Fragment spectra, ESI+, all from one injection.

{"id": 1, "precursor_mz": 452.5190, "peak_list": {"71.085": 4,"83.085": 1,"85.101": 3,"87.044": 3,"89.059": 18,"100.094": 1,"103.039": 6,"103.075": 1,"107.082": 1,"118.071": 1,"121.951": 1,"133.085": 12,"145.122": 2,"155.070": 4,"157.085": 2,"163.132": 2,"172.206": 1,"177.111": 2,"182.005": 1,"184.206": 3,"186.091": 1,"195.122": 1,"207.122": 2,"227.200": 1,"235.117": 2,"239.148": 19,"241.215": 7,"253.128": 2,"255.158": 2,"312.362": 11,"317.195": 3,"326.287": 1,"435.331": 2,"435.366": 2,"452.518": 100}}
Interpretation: Tentative composition C31H66N+. The spectrum may be mixed. Retention 192 s. Energy setting: 35.

{"id": 2, "precursor_mz": 434.3994, "peak_list": {"65.950": 11,"66.045": 9,"150.091": [25, "C9H12NO+"],"353.655": 10,"416.389": [100, "C28H50NO+ (loss of H2O)"]}}
Interpretation: Tentative composition C28H52NO2+. A better scan would help confirm this. Retention 192 s. Energy setting: 35.

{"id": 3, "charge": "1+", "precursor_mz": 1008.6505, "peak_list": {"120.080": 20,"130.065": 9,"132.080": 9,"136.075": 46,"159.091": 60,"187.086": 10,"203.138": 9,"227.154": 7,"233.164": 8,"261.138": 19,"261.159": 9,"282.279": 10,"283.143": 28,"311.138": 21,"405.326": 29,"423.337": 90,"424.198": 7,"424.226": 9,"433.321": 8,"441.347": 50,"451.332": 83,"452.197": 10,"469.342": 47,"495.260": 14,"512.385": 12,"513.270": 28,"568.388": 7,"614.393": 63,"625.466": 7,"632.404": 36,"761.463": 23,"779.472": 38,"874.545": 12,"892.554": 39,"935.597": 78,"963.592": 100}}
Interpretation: Mass differences fit C2H7N to 963.592. Small ions: 159.091 C10H11N2+, 136.075 C8H10NO+, 132.080 C9H10N+, 130.065 C9H8N+, 120.080 C8H10N+. Often a marker: 159.091 (tryptophan immonium), 136.075 (tyrosine immonium), 120.080 (phenylalanine immonium); isomers are possible. Retention 192 s. Energy setting: 35.

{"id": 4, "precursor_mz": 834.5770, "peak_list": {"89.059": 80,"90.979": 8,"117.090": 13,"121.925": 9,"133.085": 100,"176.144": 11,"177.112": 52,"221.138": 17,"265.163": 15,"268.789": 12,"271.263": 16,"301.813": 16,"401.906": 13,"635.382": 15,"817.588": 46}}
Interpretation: Small ions: 117.090 C6H13O2+, 89.059 C4H9O2+. Often a marker: 89.059 (polyethylene glycol unit); isomers are possible. The spectrum may be mixed. Retention 193 s. Energy setting: 35.

{"id": 5, "charge": "1+", "precursor_mz": 1124.8206, "peak_list": {"111.019": 7,"117.091": [20, "C6H13O2+"],"131.070": [9, "C6H11O3+"],"133.085": 100,"134.089": 12,"144.965": 11,"177.112": [39, "C8H17O4+"],"221.138": [19, "C10H21O5+"],"237.962": 9,"341.341": [13, "C22H45O2+"],"533.983": 11,"1108.803": 40}}
Interpretation: Tentatively CCCCCCCCCCCCCCCCCCOCCOCCOCCOCCOCCOCCOCCOCCOCCOCCOCCOCCOCCOCCOCCOCCOCCOCCOCCO or a related isomer (C56H114O20, [M+NH4]+). Retention 193 s. Energy setting: 35.
Structure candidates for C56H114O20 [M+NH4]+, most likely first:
CCCCCCCCCCCCCCCCCCOCCOCCOCCOCCOCCOCCOCCOCCOCCOCCOCCOCCOCCOCCOCCOCCOCCOCCOCCO (46%)
something else (54%)

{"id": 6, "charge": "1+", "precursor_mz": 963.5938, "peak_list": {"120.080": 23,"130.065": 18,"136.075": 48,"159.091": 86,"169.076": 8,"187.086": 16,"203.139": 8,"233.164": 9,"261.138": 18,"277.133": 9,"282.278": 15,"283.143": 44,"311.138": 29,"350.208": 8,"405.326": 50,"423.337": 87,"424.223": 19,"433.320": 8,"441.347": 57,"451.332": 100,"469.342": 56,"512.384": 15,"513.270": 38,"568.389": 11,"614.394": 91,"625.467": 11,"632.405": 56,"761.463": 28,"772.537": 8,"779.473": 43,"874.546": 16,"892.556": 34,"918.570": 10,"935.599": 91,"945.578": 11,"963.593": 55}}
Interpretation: Mass differences fit CO to 935.599. Small ions: 159.091 C10H11N2+, 136.075 C8H10NO+, 130.065 C9H8N+, 120.080 C8H10N+. Often a marker: 159.091 (tryptophan immonium), 136.075 (tyrosine immonium), 130.065 (indole methylene); isomers are possible. Retention 193 s. Energy setting: 35.

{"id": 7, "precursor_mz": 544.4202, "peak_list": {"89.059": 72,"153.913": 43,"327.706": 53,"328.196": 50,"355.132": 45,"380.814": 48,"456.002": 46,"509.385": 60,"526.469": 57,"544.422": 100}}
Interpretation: Tentative composition C30H58NO7+. A better scan would help confirm this. Retention 194 s. Energy setting: 35.

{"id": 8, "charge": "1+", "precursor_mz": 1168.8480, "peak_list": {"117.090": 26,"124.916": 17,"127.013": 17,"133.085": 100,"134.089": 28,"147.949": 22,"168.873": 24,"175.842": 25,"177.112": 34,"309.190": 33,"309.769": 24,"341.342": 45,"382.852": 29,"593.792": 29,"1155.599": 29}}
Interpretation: Tentative composition C58H122NO21+. A better scan would help confirm this. Some main peaks are unassigned, so the spectrum may be mixed. Retention 194 s. Energy setting: 35.

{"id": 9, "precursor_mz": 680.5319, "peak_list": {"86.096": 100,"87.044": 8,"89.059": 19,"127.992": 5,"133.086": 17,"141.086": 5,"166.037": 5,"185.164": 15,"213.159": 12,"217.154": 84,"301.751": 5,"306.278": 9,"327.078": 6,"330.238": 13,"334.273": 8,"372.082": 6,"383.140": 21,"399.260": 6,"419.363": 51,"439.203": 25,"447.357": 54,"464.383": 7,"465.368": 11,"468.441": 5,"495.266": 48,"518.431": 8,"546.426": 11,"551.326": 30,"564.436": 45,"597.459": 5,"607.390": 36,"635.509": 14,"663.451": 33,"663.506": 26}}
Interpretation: Mass differences fit NH3 to 663.506, CH3NO to 635.509. Small ions: 89.059 C4H9O2+, 87.044 C4H7O2+, 86.096 C5H12N+. Often a marker: 89.059 (polyethylene glycol unit), 86.096 (leucine or isoleucine immonium); isomers are possible. Retention 194 s. Energy setting: 35.

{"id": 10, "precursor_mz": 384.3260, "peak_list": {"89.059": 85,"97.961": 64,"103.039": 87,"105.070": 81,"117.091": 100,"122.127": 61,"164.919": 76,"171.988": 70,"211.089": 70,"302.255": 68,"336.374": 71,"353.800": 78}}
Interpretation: Tentative composition C26H42NO+. A better scan would help confirm this. Some main peaks are unassigned, so the spectrum may be mixed. Retention 195 s. Energy setting: 35.

{"id": 11, "charge": "1+", "precursor_mz": 533.5036, "peak_list": {"89.059": 1,"515.492": [8, "C34H63N2O+ (loss of H2O)"],"533.503": [100, "C34H65N2O2+ (precursor)"]}}
Interpretation: Tentative composition C34H65N2O2+. Retention 195 s. Energy setting: 35.

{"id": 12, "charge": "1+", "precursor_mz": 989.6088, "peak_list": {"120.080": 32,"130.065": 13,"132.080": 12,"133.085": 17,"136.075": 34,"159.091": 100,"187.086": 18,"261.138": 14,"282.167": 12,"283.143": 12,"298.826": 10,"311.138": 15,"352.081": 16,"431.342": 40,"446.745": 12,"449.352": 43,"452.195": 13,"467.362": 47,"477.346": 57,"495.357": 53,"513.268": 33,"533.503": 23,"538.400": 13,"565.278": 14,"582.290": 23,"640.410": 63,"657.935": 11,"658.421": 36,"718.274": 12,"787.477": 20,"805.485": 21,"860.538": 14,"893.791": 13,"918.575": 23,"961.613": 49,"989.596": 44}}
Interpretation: Mass differences fit CO to 961.613. Small ions: 159.091 C10H11N2+, 136.075 C8H10NO+, 132.080 C9H10N+, 130.065 C9H8N+, 120.080 C8H10N+. Often a marker: 159.091 (tryptophan immonium), 136.075 (tyrosine immonium), 120.080 (phenylalanine immonium); isomers are possible. Retention 196 s. Energy setting: 35.

{"id": 13, "charge": "1+", "precursor_mz": 1080.7944, "peak_list": {"117.091": [19, "C6H13O2+"],"128.958": 8,"131.877": 7,"133.085": 100,"135.100": [8, "C6H15O3+"],"177.112": [41, "C8H17O4+"],"244.830": 10,"250.020": 12,"341.340": [19, "C22H45O2+"],"428.395": 10,"479.176": [11, "C20H31O13+"],"545.734": 12,"625.131": 12,"868.628": 13,"941.113": 12,"1064.773": 36}}
Interpretation: Tentatively CCCCCCCCCCCCCCCCCCOCCOCCOCCOCCOCCOCCOCCOCCOCCOCCOCCOCCOCCOCCOCCOCCOCCOCCO or a related isomer (C54H110O19, [M+NH4]+). A better scan would help confirm this. Retention 196 s. Energy setting: 35.
Structure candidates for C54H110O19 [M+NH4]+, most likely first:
CCCCCCCCCCCCCCCCCCOCCOCCOCCOCCOCCOCCOCCOCCOCCOCCOCCOCCOCCOCCOCCOCCOCCOCCO (36%)
something else (64%)

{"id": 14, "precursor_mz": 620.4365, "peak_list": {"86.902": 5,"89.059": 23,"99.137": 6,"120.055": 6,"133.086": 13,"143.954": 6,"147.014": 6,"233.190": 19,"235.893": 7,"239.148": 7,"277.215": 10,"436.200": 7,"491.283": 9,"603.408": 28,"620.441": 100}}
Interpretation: Mass differences fit NH3 to 603.408. Small ions: 120.055 C6H6N3+, 89.059 C4H9O2+. Often a marker: 89.059 (polyethylene glycol unit); isomers are possible. Retention 196 s. Energy setting: 35.

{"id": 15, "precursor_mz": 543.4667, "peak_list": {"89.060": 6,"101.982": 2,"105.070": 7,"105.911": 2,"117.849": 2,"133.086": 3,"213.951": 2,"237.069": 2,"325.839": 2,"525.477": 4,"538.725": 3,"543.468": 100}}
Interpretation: Tentative composition C38H59N2+. A better scan would help confirm this. Retention 197 s. Energy setting: 35.

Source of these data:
Species: Homo sapiens
Acquired on: Obitrap ID-X Tribrid
Method: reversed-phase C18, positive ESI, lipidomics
Time: 219 days post-mortem
Material: tibial bone
Clinical group: deceased body donor
Decomposition stage: Skeletonised
Data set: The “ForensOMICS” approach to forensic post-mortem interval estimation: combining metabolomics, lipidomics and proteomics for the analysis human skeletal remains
